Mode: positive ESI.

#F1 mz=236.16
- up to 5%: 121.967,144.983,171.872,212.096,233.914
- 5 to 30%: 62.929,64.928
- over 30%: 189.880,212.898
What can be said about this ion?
Reads as inorganic or metal-containing ion. Confidence 0.80. Elutes at 3.4 min.

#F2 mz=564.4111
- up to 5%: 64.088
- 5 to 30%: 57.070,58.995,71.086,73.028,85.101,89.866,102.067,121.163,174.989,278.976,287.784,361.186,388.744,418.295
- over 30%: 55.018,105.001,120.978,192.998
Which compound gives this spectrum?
Small ions: 85.101 C6H13+, 73.028 C3H5O2+, 71.086 C5H11+, 57.070 C4H9+, 55.018 C3H3O+. Elutes at 3.4 min.

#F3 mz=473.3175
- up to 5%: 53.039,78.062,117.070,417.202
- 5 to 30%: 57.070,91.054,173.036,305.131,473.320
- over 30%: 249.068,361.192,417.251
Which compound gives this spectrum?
Small ions: 91.054 C7H7+, 57.070 C4H9+. Elutes at 3.5 min.

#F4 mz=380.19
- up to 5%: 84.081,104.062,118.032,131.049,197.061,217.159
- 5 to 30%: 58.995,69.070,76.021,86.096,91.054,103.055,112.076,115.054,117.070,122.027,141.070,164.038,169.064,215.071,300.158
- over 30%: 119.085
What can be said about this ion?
Small ions: 141.070 C11H9+, 119.085 C9H11+, 117.070 C9H9+, 115.054 C9H7+, 112.076 C6H10NO+, 103.055 C8H7+, 91.054 C7H7+, 86.096 C5H12N+, 69.070 C5H9+. Often a marker: 91.054 (benzyl or tropylium); isomers are possible. Elutes at 3.5 min.

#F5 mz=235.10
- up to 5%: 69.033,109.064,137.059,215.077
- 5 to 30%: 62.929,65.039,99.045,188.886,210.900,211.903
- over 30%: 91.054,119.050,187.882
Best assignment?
Small ions: 99.045 C5H7O2+, 91.054 C7H7+, 65.039 C5H5+. Often a marker: 91.054 (benzyl or tropylium); isomers are possible. Elutes at 3.5 min.

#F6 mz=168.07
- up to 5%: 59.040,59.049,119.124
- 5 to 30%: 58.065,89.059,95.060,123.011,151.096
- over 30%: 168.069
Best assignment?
Small ions: 95.060 C5H7N2+, 89.059 C4H9O2+, 59.049 C3H7O+, 58.065 C3H8N+. Often a marker: 89.059 (polyethylene glycol unit); isomers are possible. Elutes at 3.5 min.

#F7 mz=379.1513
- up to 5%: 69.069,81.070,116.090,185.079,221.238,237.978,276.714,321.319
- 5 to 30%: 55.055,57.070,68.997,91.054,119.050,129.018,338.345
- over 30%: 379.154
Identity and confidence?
Small ions: 129.018 C5H5O4+, 91.054 C7H7+, 81.070 C6H9+, 69.069 C5H9+, 57.070 C4H9+, 55.055 C4H7+. Often a marker: 91.054 (benzyl or tropylium); isomers are possible. Elutes at 3.6 min.

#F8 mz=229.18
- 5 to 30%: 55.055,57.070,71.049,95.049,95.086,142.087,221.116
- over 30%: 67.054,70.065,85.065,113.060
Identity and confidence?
Small ions: 113.060 C6H9O2+, 95.086 C7H11+, 85.065 C5H9O+, 71.049 C4H7O+, 67.054 C5H7+, 57.070 C4H9+, 55.055 C4H7+. Elutes at 3.6 min.

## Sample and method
Species: Homo sapiens
Instrument: Q Exactive
Preparation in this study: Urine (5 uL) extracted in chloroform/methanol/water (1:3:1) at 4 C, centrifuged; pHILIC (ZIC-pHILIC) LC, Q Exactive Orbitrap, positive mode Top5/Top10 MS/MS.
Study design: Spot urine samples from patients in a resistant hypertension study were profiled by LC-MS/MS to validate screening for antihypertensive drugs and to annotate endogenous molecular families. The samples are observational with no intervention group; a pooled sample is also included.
Sample: material: urine; clinical group: resistant hypertension patients; smoking: NonSmoker; extract: chloroform/methanol/water (1:3:1); method: pHILIC, Q Exactive, positive mode MS/MS
Title: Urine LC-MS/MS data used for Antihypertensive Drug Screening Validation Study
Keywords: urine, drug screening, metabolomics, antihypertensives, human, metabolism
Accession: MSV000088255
